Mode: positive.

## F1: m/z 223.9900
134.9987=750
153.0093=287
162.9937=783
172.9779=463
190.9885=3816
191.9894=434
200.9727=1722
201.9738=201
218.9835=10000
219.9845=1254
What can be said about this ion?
Likely metal adduct ion. Confidence 0.58. Observed at 0.2 min.

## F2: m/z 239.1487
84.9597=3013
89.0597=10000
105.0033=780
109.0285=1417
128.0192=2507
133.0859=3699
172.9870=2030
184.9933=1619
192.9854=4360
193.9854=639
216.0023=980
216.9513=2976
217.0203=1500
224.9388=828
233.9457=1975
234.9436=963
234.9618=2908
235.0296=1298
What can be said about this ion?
[M+H]+ of C10H22O6; a weak lead is pentaethylene glycol, OCCOCCOCCOCCOCCO or something close to it. Much of the strong signal is not assigned to this ion. Observed at 0.2 min.

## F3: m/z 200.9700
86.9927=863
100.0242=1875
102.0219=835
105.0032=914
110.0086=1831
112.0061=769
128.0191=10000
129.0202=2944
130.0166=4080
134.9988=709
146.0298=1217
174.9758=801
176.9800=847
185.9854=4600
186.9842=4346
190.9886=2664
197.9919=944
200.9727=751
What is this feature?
Likely inorganic or metal-containing ion. This scan alone may not settle the call. Confidence 0.78. Observed at 0.2 min.

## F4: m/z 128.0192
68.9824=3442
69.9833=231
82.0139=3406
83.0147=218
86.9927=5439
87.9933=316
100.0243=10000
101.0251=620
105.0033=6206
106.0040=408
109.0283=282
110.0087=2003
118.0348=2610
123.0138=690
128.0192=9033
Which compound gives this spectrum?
Likely magnesium adduct ion: MgC3H6NO3+. Confidence 0.73. Observed at 0.2 min.

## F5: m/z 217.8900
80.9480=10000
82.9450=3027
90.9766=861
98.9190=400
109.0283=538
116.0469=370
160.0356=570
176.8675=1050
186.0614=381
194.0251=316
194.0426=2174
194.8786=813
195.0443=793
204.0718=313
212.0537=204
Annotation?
Likely inorganic or metal-containing ion. Confidence 0.80. Observed at 0.3 min.

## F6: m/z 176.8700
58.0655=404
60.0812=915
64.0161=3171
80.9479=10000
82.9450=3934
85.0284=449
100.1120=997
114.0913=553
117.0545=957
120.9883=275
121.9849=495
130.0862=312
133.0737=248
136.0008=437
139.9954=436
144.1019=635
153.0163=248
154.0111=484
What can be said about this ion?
Likely inorganic or metal-containing ion. This scan alone may not settle the call. Confidence 0.78. Observed at 0.3 min.

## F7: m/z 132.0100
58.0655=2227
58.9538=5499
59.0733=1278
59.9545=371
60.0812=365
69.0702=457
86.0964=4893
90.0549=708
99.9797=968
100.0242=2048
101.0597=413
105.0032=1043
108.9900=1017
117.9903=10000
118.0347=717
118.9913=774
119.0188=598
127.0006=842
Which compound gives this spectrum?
Unknown. Observed at 0.3 min.

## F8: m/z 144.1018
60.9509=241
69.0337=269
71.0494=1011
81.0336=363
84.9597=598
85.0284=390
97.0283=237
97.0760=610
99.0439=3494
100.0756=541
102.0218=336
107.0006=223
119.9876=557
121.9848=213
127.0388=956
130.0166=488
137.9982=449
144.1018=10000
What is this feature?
Best ion formula, uncertain: C7H14NO2+. Confidence 0.80. Observed at 0.3 min.
Fragment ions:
  69.0337 C4H5O+
  71.0494 C4H7O+
  81.0336 C5H5O+
  85.0284 C4H5O2+
  99.0439 C5H7O2+
  100.0756 C5H10NO+
  144.1018 C7H14NO2+ (precursor)

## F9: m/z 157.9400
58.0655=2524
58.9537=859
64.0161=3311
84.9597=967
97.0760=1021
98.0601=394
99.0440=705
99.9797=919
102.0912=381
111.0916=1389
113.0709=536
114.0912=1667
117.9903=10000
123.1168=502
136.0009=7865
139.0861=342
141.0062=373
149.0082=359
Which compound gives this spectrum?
No annotation. Observed at 0.3 min.

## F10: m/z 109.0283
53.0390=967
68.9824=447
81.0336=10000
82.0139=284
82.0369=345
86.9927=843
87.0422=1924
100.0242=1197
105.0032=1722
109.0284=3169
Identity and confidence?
Tentatively 1,4-benzoquinone, O=C1C=CC(=O)C=C1 (C6H4O2, [M+H]+). Confidence 0.51. Observed at 0.4 min.
Fragment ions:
  53.0390 C4H5+
  81.0336 C5H5O+
  109.0284 C6H5O2+ (precursor)
Candidates, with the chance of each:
  51% 1,4-benzoquinone, O=C1C=CC(=O)C=C1 as [M+H]+
  20% 1,2-Benzoquinone, O=C1C=CC=CC1=O as [M+H]+
  4% Pyrogallol, Oc1cccc(O)c1O as [M+H-H2O]+
  3% 5-Hydroxymethyl-2-furancarboxaldehyde, O=Cc1ccc(CO)o1 as [M+H-H2O]+
  22% none of these

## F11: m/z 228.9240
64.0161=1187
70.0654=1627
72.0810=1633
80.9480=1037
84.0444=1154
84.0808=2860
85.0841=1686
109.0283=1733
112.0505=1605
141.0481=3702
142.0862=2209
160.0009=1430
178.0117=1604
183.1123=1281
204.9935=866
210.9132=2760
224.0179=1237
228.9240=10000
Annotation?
Losses from the precursor: H2O to 210.9132. Observed at 0.4 min.

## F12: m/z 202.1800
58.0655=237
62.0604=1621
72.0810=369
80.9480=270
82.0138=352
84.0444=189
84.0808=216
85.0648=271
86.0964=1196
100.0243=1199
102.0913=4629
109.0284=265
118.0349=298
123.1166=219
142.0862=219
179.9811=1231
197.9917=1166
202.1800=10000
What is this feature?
Tentatively 4-Hydroxy-1-(2-hydroxyethyl)-2,2,6,6-tetramethylpiperidine, CC1(C)CC(O)CC(C)(C)N1CCO (C11H23NO2, [M+H]+). Confidence 0.60. Observed at 0.4 min.
Fragment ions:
  58.0655 C3H8N+
  62.0604 C2H8NO+
  72.0810 C4H10N+
  84.0444 C4H6NO+
  84.0808 C5H10N+
  85.0648 C5H9O+
  86.0964 C5H12N+
  102.0913 C5H12NO+
  123.1166 C9H15+
  202.1800 C11H24NO2+ (precursor)
Candidates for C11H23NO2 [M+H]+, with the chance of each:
  60% 4-Hydroxy-1-(2-hydroxyethyl)-2,2,6,6-tetramethylpiperidine, CC1(C)CC(O)CC(C)(C)N1CCO
  40% none of these

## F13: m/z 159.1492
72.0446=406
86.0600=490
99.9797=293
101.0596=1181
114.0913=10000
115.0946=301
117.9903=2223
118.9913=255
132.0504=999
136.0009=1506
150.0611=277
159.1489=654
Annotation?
Ion C8H19N2O+, likely [M+H]+ of C8H18N2O; structure open. Confidence 0.89. Observed at 0.4 min.
Fragment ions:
  72.0446 C3H6NO+
  86.0600 C4H8NO+
  114.0913 C6H12NO+
  159.1489 C8H19N2O+ (precursor)

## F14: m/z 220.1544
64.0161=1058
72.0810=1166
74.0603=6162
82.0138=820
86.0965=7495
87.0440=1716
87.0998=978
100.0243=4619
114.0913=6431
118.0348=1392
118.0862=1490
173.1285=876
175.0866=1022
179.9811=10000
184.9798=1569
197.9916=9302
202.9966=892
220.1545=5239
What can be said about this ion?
Best ion formula, uncertain: C10H22NO4+. This scan alone may not settle the call. Observed at 0.4 min.

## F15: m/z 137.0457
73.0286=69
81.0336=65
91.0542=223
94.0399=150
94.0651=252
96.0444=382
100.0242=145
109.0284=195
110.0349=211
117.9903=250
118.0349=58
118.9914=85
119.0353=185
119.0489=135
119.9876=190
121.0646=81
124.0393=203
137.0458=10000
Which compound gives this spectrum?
Ion C5H5N4O+, likely [M+H]+ of C5H4N4O; structure open. Observed at 0.4 min.

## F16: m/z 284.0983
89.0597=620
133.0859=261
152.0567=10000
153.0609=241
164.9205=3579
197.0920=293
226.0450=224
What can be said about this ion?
The ion is C10H14N5O5+. This scan alone may not settle the call. Confidence 0.95. Observed at 0.4 min.
Fragment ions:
  89.0597 C4H9O2+
  152.0567 C5H6N5O+

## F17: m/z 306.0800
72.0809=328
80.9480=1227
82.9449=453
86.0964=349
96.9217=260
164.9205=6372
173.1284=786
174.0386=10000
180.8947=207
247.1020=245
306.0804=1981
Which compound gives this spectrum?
[M+Na]+ of C10H13N5O5; a weak lead is Guanosine, Nc1nc2c(ncn2C2OC(CO)C(O)C2O)c(=O)[nH]1 or something close to it. This scan alone may not settle the call. Confidence 0.68. Observed at 0.4 min.
Fragment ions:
  174.0386 C5H5N5NaO+
  306.0804 C10H13N5NaO5+ (precursor)
Candidates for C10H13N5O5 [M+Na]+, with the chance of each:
  31% Guanosine, Nc1nc2c(ncn2C2OC(CO)C(O)C2O)c(=O)[nH]1
  69% none of these

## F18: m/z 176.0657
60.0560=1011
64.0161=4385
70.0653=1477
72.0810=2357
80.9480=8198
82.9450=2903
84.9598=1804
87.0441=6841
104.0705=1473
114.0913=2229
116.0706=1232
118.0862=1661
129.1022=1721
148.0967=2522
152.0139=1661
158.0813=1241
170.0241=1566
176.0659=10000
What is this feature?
Best ion formula, uncertain: C5H10N3O4+. Possibly formed in the source. Observed at 0.4 min.

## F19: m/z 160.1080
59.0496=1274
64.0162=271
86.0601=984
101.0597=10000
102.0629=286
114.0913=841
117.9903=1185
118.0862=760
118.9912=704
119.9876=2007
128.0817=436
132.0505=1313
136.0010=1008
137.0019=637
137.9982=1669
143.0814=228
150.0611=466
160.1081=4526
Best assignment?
[M+H]+ of C6H13N3O2; a weak lead is Guanidinobutyric acid methyl ester, COC(=O)CCCNC(=N)N or something close to it. Class: Carboxylic acids and derivatives. Confidence 0.51. Observed at 0.4 min.
Fragment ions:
  59.0496 C3H7O+
  86.0601 C4H8NO+
  101.0597 C5H9O2+
  118.0862 C5H12NO2+
  128.0817 C5H10N3O+
  160.1081 C6H14N3O2+ (precursor)
Candidates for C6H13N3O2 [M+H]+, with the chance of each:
  33% Guanidinobutyric acid methyl ester, COC(=O)CCCNC(=N)N
  67% none of these

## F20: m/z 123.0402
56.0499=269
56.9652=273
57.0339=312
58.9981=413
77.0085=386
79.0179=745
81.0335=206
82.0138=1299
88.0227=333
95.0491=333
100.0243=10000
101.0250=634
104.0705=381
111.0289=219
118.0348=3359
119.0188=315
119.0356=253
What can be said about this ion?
Likely magnesium adduct ion: MgC4H7N2O+. Confidence 0.92. Observed at 0.4 min.

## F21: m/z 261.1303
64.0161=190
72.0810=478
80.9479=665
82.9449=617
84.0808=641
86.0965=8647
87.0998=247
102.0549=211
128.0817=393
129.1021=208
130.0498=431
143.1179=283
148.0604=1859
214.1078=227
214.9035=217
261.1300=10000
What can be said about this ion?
By mass alone: 86.0965 C5H12N+, 84.0808 C5H10N+. Observed at 0.4 min.

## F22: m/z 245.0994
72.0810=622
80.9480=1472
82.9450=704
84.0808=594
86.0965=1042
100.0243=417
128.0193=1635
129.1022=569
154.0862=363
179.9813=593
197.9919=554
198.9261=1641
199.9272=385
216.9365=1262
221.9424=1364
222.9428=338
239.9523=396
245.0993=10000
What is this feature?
By mass alone: 154.0862 C8H12NO2+, 129.1022 C6H13N2O+, 86.0965 C5H12N+, 84.0808 C5H10N+, 72.0810 C4H10N+. Observed at 0.4 min.

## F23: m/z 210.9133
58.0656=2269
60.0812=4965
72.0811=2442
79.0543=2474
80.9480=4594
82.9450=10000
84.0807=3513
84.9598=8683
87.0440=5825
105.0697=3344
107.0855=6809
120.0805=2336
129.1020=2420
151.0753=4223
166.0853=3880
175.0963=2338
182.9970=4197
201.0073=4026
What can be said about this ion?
No annotation. Observed at 0.4 min.

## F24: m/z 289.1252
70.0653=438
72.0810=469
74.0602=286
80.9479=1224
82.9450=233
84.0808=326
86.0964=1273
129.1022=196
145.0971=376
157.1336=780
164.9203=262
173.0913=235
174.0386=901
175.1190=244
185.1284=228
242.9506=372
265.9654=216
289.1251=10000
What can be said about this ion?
By mass alone: 173.0913 C7H13N2O3+, 145.0971 C6H13N2O2+, 129.1022 C6H13N2O+, 86.0964 C5H12N+, 84.0808 C5H10N+, 74.0602 C3H8NO+, 72.0810 C4H10N+, 70.0653 C4H8N+. Observed at 0.4 min.

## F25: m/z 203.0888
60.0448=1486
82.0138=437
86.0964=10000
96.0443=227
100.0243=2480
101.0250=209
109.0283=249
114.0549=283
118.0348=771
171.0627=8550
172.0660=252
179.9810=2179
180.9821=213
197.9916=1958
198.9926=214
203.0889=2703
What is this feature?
Losses from the precursor: CH4O to 171.0627. By mass alone: 60.0448 C2H6NO+. Observed at 0.5 min.

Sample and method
Source given for the study: environmental samples
Mass spectrometer: Q Exactive
Preparation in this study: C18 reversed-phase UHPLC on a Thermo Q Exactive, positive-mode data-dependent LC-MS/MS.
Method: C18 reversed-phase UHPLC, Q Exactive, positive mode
Data set: EMP 500 Metabolomics
